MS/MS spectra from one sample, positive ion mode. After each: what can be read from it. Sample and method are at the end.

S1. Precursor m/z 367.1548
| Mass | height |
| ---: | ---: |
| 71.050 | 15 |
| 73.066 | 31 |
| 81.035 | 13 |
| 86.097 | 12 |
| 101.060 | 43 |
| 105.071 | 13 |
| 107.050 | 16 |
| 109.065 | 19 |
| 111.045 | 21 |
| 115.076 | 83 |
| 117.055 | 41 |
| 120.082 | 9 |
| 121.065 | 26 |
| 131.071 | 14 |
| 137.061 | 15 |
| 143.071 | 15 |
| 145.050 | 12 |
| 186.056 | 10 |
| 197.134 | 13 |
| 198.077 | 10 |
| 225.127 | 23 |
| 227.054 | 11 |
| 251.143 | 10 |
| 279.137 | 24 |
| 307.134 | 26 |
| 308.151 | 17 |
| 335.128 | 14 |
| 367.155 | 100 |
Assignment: Low-mass fragments fit 145.050 C6H9O4+, 143.071 C7H11O3+, 137.061 C8H9O2+, 131.071 C6H11O3+, 121.065 C8H9O+, 120.082 C8H10N+, 117.055 C5H9O3+, 115.076 C6H11O2+, 111.045 C6H7O2+, 109.065 C7H9O+, 107.050 C7H7O+, 105.071 C8H9+, 101.060 C5H9O2+. tR 323 s.

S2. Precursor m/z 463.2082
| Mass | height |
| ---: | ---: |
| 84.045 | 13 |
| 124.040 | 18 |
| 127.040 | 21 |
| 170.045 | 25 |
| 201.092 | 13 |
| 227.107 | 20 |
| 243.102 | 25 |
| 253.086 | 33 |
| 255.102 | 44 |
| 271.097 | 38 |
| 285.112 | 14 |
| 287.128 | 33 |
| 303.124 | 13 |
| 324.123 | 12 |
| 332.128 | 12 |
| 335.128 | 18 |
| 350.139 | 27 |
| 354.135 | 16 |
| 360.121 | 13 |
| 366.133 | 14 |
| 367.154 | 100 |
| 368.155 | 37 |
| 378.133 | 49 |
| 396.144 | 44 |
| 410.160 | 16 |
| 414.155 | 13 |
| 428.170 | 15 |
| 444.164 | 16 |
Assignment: Low-mass fragments fit 127.040 C6H7O3+, 124.040 C6H6NO2+, 84.045 C4H6NO+. Candidate ion formulas, none certain: C23H31N2O8+ 0.12. tR 323 s.

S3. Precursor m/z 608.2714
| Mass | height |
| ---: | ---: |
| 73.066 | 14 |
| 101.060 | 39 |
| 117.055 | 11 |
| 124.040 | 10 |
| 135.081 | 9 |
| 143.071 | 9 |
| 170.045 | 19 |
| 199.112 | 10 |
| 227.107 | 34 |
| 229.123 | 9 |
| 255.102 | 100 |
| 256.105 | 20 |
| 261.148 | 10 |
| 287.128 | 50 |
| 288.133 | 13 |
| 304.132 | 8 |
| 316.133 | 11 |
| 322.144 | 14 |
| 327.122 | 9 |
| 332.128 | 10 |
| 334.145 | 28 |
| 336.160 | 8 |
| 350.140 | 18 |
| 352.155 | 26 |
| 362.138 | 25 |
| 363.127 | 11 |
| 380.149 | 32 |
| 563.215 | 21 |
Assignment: Neutral losses: C2H7N to 563.215. Low-mass fragments fit 143.071 C7H11O3+, 135.081 C9H11O+, 124.040 C6H6NO2+, 117.055 C5H9O3+, 101.060 C5H9O2+, 73.066 C4H9O+. tR 323 s.

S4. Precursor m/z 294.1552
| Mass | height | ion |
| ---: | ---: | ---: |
| 57.035 | 4 | C3H5O+ |
| 57.071 | 4 |  |
| 73.066 | 12 | C4H9O+ |
| 86.061 | 6 |  |
| 101.024 | 5 | C4H5O3+ |
| 101.061 | 8 | C5H9O2+ |
| 105.071 | 23 | C8H9+ |
| 115.076 | 100 | C6H11O2+ |
| 116.079 | 6 |  |
| 117.055 | 57 | C5H9O3+ |
| 118.058 | 3 |  |
| 120.081 | 5 |  |
| 121.029 | 5 | C7H5O2+ |
| 133.065 | 4 |  |
| 135.066 | 15 | C5H11O4+ |
| 135.081 | 4 | C9H11O+ |
| 143.071 | 40 | C7H11O3+ |
| 144.074 | 4 |  |
| 145.050 | 5 | C6H9O4+ |
| 159.065 | 7 | C7H11O4+ |
| 161.060 | 10 | C10H9O2+ |
| 220.061 | 6 |  |
| 249.125 | 3 |  |
| 255.121 | 4 |  |
| 259.117 | 8 |  |
Assignment: Likely formula C12H20O7 ([M+NH4]+, ion C12H24NO7+). tR 323 s.

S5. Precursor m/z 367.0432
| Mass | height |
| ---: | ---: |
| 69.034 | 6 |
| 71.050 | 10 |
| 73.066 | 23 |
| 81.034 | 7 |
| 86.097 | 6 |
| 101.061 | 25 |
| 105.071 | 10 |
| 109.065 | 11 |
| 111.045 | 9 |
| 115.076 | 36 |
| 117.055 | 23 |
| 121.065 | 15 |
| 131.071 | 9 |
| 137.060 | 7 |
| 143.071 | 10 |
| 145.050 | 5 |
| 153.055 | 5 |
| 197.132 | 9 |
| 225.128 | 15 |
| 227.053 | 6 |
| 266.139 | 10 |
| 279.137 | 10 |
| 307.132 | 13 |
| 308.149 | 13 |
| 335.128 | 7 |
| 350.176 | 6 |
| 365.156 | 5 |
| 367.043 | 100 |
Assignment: Low-mass fragments fit 143.071 C7H11O3+, 131.071 C6H11O3+, 121.065 C8H9O+, 117.055 C5H9O3+, 115.076 C6H11O2+, 111.045 C6H7O2+, 109.065 C7H9O+, 105.071 C8H9+, 101.061 C5H9O2+, 86.097 C5H12N+, 81.034 C5H5O+, 71.050 C4H7O+, 69.034 C4H5O+. Possible markers: 86.097 (leucine or isoleucine immonium). tR 323 s.

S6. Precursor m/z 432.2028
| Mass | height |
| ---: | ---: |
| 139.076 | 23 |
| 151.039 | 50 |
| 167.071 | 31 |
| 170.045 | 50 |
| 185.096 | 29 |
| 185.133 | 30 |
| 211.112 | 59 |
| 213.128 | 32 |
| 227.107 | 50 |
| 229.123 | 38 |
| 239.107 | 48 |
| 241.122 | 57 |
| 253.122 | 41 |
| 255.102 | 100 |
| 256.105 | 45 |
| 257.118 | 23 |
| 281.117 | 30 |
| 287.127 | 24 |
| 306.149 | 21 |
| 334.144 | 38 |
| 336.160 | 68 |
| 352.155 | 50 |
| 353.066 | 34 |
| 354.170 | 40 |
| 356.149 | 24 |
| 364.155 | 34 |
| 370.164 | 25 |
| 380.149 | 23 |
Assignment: Likely calcium adduct ion: CaC14H37N4O6Cl+. tR 324 s.

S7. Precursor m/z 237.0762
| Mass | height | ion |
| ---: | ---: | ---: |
| 163.039 | 14 | C9H7O3+ (C3H6O2 lost) |
| 163.075 | 13 | C10H11O2+ (C2H2O3 lost) |
| 177.018 | 42 | C9H5O4+ (C3H8O lost) |
| 178.022 | 4 |  |
| 191.034 | 47 | C10H7O4+ (C2H6O lost) |
| 191.070 | 14 | C11H11O3+ (CH2O2 lost) |
| 192.038 | 6 |  |
| 193.050 | 4 | C10H9O4+ (C2H4O lost) |
| 219.065 | 100 | C12H11O4+ (H2O lost) |
| 220.069 | 15 |  |
| 237.076 | 5 | C12H13O5+ (precursor) |
Assignment: Tentatively Orthosporin, CC(O)Cc1cc2cc(O)cc(O)c2c(=O)o1 (C12H12O5, [M+H]+). Likely class: Isocoumarins and derivatives. tR 324 s.
Ranked candidates for C12H12O5 [M+H]+: Orthosporin, CC(O)Cc1cc2cc(O)cc(O)c2c(=O)o1 (67%) | other (33%)

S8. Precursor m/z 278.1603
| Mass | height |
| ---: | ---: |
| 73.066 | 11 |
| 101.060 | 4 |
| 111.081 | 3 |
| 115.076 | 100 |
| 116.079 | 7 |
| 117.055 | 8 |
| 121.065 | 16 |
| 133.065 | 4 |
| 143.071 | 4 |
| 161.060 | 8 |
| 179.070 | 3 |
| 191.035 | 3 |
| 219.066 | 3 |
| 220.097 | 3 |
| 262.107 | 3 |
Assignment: Low-mass fragments fit 117.055 C5H9O3+, 115.076 C6H11O2+. Candidate ion formulas, none certain: C12H24NO6+ 0.39. tR 324 s.

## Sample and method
Organism or sample type: Fusarium fujikuroi
Instrument: Q Exactive
Sample metadata: treatment: conditioned medium of R. solanacearum ΔrmyA mutant (no ralsolamycin); medium: low-nitrogen ICI medium (6 mM NH4NO3); material: culture extract
Title: Fusarium
MassIVE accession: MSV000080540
